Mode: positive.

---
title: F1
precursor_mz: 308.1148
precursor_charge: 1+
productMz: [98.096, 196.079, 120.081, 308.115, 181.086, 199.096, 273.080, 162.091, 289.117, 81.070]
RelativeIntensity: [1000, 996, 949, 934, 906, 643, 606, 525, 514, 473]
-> Best ion formula, uncertain: C12H22NO6S+. This scan alone may not settle the call. Estimated probability 0.87. Observed at 2.9 min.
Annotated peaks: 308.115 C12H22NO6S+ precursor; 273.080 C12H17O5S+; 199.096 C10H15O4+; 196.079 C10H14NOS+; 181.086 C10H13O3+; 162.091 C10H12NO+; 81.070 C6H9+

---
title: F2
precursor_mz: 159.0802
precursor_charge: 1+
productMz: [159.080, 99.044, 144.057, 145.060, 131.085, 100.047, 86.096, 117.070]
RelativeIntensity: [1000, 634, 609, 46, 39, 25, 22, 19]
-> Likely formula C11H10O ([M+H]+, ion C11H11O+). Observed at 3.7 min.

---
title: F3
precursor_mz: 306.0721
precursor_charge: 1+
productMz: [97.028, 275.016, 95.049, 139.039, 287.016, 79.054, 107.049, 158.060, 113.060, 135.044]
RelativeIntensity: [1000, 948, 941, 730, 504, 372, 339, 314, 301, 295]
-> Low-mass fragments fit 139.039 C7H7O3+, 113.060 C6H9O2+, 107.049 C7H7O+, 97.028 C5H5O2+, 95.049 C6H7O+, 79.054 C6H7+. Tentative formulas, best first: C13H12N3O6+ 0.16. Observed at 0.8 min.

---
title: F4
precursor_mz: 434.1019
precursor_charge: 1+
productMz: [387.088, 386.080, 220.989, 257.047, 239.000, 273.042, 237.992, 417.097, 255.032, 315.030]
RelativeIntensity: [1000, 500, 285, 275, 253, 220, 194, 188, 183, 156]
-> Tentative formulas, best first: C19H20N3O7S+ 0.37. Observed at 1.9 min.

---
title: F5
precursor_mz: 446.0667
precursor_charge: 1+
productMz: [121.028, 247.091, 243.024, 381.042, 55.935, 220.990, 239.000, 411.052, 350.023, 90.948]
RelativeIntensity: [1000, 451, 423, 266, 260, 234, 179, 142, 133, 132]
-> No annotation. Observed at 1.9 min.

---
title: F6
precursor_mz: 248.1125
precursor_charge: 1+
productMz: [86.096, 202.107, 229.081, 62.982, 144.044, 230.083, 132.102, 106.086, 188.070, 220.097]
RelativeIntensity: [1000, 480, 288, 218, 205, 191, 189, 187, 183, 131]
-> Likely formula C10H17NO6 ([M+H]+, ion C10H18NO6+). This scan alone may not settle the call. Estimated probability 0.88. Observed at 1.7 min.
Ranked candidates for C10H17NO6 [M+H]+: 0.30 CCC(C)C(NC(=O)CC(O)C(=O)O)C(=O)O; 0.70 not listed
Annotated peaks: 202.107 C9H16NO4+; 144.044 C9H6NO+; 132.102 C6H14NO2+; 106.086 C4H12NO2+; 86.096 C5H12N+

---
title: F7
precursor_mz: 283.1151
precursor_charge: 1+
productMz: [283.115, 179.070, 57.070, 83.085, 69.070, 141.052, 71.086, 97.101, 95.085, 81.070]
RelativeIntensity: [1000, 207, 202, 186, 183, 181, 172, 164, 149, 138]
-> Low-mass fragments fit 97.101 C7H13+, 95.085 C7H11+, 83.085 C6H11+, 81.070 C6H9+, 71.086 C5H11+, 69.070 C5H9+, 57.070 C4H9+. Observed at 2.2 min.

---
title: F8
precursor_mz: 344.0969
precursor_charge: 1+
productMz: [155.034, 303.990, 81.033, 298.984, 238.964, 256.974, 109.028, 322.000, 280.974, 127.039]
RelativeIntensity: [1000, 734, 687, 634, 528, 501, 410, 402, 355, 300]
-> Best ion formula, uncertain: C14H18NO9+. Observed at 1.5 min.

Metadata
Instrument: Q Exactive
Run type: pooled QC
Method: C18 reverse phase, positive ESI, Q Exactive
Data set: Chemical and Genetic Fungal Diversity
MassIVE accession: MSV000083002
